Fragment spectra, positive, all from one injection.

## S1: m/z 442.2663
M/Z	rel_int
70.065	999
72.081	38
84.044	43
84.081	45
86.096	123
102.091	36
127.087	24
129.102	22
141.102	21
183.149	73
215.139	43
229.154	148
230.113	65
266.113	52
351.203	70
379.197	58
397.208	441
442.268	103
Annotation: Mass differences fit C2H7N to 397.208. Assigned ions: 397.208 C18H29N4O6+, 351.203 C17H27N4O4+, 229.154 C11H21N2O3+, 183.149 C10H19N2O+, 86.096 C5H12N+, 70.065 C4H8N+. Ion C20H36N5O6+, likely [M+H]+ of C20H35N5O6; structure open. Elutes at 3.9 min.

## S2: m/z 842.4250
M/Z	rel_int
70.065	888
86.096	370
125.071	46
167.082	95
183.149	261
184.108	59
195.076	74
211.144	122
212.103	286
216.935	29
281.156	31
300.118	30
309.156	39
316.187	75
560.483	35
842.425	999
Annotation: Assigned ions: 212.103 C9H14N3O3+, 86.096 C5H12N+, 70.065 C4H8N+. Ion C36H60N9O14+, likely [M+H]+ of C36H59N9O14; structure open. Elutes at 4.1 min.

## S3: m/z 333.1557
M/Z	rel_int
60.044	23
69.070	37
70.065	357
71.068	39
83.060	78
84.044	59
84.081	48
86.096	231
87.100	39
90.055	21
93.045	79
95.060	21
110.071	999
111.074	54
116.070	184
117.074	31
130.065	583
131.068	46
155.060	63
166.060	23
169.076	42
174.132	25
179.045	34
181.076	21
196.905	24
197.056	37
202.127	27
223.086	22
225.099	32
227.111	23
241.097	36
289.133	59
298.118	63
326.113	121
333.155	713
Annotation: Fragments: 130.065 C9H8N+, 110.071 C5H8N3+, 70.065 C4H8N+. Tentative composition C16H21N4O4+. Likely class: Carboxylic acids and derivatives. Elutes at 4.1 min.

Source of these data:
Source: Pseudomonas aeruginosa
Instrument: Q Exactive
Preparation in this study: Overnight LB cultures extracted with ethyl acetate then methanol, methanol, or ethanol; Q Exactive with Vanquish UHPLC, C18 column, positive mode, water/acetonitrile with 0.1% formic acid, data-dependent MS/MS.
Material: culture
Health: cystic fibrosis clinical isolate
Strain: isolate VVP10
Extract: ethyl acetate then methanol
Medium: Lysogeny Broth (LB)
Title: P aeruginosa specialized metabolome
